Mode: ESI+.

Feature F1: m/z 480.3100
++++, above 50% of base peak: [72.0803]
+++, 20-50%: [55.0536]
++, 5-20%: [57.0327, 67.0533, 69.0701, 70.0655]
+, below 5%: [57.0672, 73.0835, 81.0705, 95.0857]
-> Likely the lipid LPE 18:1 (C23H46NO7P, [M+H]+). This scan alone may not settle the call. tR 133 s.

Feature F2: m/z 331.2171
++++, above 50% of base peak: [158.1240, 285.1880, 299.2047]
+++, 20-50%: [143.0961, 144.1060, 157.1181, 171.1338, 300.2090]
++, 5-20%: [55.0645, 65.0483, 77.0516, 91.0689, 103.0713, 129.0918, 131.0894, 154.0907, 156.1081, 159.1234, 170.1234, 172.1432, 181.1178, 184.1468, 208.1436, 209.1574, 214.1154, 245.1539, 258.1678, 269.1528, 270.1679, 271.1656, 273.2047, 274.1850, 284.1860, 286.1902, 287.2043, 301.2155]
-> The ion is C23H27N2+. This scan alone may not settle the call. Much of the strong signal is not assigned to this ion. tR 149 s.

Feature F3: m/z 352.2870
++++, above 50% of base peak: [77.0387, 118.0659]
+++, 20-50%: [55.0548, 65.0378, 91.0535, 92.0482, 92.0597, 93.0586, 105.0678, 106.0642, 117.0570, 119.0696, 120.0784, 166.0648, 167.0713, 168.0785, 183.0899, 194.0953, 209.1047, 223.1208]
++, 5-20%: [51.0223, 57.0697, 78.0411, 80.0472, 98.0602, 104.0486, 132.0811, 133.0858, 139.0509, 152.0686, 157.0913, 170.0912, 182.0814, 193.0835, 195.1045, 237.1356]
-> Low-mass fragments fit 77.0387 C6H5+, 57.0697 C4H9+, 55.0548 C4H7+. tR 154 s.

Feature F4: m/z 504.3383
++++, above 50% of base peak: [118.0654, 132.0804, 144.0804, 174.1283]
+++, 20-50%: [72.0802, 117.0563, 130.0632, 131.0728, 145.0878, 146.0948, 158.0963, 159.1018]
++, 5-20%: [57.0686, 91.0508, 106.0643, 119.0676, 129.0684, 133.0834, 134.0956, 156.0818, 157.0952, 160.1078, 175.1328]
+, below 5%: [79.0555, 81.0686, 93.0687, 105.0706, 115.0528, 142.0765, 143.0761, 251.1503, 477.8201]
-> Low-mass fragments fit 158.0963 C11H12N+, 144.0804 C10H10N+, 118.0654 C8H8N+. tR 163 s.

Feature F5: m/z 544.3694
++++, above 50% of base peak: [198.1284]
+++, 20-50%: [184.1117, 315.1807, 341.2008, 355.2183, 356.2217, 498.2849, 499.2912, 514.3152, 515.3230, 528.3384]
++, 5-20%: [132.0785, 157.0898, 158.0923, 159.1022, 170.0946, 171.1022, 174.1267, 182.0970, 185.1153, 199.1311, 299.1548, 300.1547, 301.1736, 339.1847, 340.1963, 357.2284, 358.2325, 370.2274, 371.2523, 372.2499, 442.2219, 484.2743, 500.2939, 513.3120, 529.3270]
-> Tentative composition C38H46N3+. tR 174 s.
Ranked candidates for C38H45N3 [M+H]+: CC1=CC(C)(C)Nc2ccc(Cc3cc(Cc4ccc5c(c4)C(C)=CC(C)(C)N5)c4c(c3)C(C)=CC(C)(C)N4)cc21 (0.11); CC1=CC(C)(C)Nc2ccc(C(C)(c3ccc4c(c3)C(C)=CC(C)(C)N4)c3ccc4c(c3)C(C)=CC(C)(C)N4)cc21 (in silico) (0.10); not listed (0.79)

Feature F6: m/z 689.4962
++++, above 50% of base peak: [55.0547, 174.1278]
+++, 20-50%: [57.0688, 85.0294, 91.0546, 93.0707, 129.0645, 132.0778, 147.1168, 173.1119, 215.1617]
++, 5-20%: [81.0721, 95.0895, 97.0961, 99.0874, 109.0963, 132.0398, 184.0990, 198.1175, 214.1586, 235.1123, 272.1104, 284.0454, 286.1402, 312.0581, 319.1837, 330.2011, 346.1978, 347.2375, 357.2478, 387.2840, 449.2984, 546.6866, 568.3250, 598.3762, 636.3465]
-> Low-mass fragments fit 174.1278 C12H16N+, 57.0688 C4H9+, 55.0547 C4H7+. tR 184 s.

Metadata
Organism or sample type: Antarctic bacteria
Acquired on: Agilent QTOF
Preparation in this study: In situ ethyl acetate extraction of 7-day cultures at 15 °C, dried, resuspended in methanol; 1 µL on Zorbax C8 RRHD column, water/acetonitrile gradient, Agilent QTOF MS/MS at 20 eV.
Medium: CGA
Project: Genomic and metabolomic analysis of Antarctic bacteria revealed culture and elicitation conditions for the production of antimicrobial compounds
